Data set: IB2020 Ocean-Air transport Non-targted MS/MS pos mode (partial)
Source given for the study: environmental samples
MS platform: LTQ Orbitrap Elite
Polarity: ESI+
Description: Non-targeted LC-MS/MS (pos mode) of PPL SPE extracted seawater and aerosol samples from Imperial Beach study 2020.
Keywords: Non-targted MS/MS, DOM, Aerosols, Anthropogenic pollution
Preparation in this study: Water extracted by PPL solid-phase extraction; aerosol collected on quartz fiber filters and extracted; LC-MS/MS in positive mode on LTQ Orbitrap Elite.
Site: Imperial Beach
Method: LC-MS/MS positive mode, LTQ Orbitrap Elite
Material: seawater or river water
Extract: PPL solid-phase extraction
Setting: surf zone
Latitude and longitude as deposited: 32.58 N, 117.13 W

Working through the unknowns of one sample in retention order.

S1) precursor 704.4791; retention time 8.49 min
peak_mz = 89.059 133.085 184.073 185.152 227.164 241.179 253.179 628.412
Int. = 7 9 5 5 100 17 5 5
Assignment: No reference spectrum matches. Formula: undetermined. By mass alone: 89.059 C4H9O2+.

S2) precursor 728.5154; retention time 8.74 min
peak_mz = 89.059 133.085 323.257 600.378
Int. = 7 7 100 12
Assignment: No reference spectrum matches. Formula: undetermined. By mass alone: 89.059 C4H9O2+.

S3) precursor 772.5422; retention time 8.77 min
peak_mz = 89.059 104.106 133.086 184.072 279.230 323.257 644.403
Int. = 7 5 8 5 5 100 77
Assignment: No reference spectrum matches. Formula: undetermined. By mass alone: 89.059 C4H9O2+.

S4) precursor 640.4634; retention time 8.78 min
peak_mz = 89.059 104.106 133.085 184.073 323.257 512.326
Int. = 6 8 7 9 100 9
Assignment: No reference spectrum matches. Formula: undetermined. By mass alone: 104.106 C5H14NO+, 89.059 C4H9O2+.

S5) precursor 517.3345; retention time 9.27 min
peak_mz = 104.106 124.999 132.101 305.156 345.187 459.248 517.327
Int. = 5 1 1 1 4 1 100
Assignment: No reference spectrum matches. Formula: undetermined. By mass alone: 132.101 C6H14NO2+, 104.106 C5H14NO+.

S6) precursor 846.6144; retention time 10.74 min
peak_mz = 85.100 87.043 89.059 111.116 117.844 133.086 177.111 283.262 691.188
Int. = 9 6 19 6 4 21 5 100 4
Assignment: Fragment formulas: 283.262 C18H35O2+, 89.059 C4H9O2+, 85.100 C6H13+. [M+NH4]+ of C42H84O15; probably CCCCCCCCCCCCCCCC(=O)OCCOCCOCCOCCOCCOCCOCCOCCOCCOCCOCCOCCOCCO or a near isomer. Confidence 0.71.
Candidates for C42H84O15 [M+NH4]+, with the chance of each: CCCCCCCCCCCCCCCC(=O)OCCOCCOCCOCCOCCOCCOCCOCCOCCOCCOCCOCCOCCO 0.71 | something else 0.29

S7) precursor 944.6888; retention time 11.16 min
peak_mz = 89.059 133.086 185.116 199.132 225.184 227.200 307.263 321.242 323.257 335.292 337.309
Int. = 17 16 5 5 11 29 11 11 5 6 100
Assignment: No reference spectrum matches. Formula: undetermined. By mass alone: 89.059 C4H9O2+.

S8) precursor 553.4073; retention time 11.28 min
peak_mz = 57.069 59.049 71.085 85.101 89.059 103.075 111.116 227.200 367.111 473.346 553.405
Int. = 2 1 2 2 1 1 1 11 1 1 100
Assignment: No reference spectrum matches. Formula candidates: C30H58NaO7+ (score 0.48, explains 94%); C36H57O2S+ (score 0.45, explains 87%). By mass alone: 111.116 C8H15+, 103.075 C5H11O2+, 85.101 C6H13+, 71.085 C5H11+, 57.069 C4H9+.

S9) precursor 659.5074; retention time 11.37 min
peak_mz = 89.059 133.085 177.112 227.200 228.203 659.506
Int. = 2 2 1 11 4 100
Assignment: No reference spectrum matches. Formula: undetermined. By mass alone: 89.059 C4H9O2+.

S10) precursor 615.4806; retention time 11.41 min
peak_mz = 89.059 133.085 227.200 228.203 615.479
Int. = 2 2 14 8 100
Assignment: Tentatively CCCCCCCCCCCCCCOCC(C)OCC(C)OCC(C)OCC(C)OCC(C)OCCOCCO or a related isomer (C33H68O8, [M+Na]+). Likely class: Organooxygen compounds. This ion alone may not settle the call. Confidence 0.51.

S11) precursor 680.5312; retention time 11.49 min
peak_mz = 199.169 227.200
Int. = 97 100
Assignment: C36H74NO10+; most likely C36H70O10 as [M+NH4]+. No structure assigned. Likely class: Fatty Acyls. This scan alone may not settle the call. Confidence 0.91.
Candidates for C36H70O10 [M+NH4]+, with the chance of each: CCCCCCCCCCCC(=O)OCCOCCOCCOCCOCCOCCOCCOC(=O)CCCCCCCCC 0.45 | CCCCCCCCCCCCCC(=O)OCCOCCOCCOCCOCCOCCOCCOC(=O)CCCCCCC (in silico) 0.06 | something else 0.49

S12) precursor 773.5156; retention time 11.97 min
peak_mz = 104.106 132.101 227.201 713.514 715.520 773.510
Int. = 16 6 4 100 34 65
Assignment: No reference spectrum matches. Formula: undetermined. By mass alone: 132.101 C6H14NO2+, 104.106 C5H14NO+.

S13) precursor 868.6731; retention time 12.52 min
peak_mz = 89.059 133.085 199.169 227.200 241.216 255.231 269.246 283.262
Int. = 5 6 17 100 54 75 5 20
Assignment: Assigned ions: 255.231 C16H31O2+, 241.216 C15H29O2+, 227.200 C14H27O2+. C46H94NO13+; most likely C46H90O13 as [M+NH4]+. No structure assigned. Likely class: Glycerolipids. Confidence 0.89.
Candidates for C46H90O13 [M+NH4]+, with the chance of each: CCCCCCCCCCCCCC(=O)OCCOCCOCCOCCOCCOCCOCCOCCOCCOCCOC(=O)CCCCCCCCCCC (in silico) 0.22 | something else 0.78

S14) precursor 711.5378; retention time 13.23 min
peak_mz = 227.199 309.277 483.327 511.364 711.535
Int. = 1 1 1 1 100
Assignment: Fragment formulas: 309.277 C20H37O2+, 227.199 C14H27O2+. Ion formula probably C39H76NaO9+. Confidence 0.59.
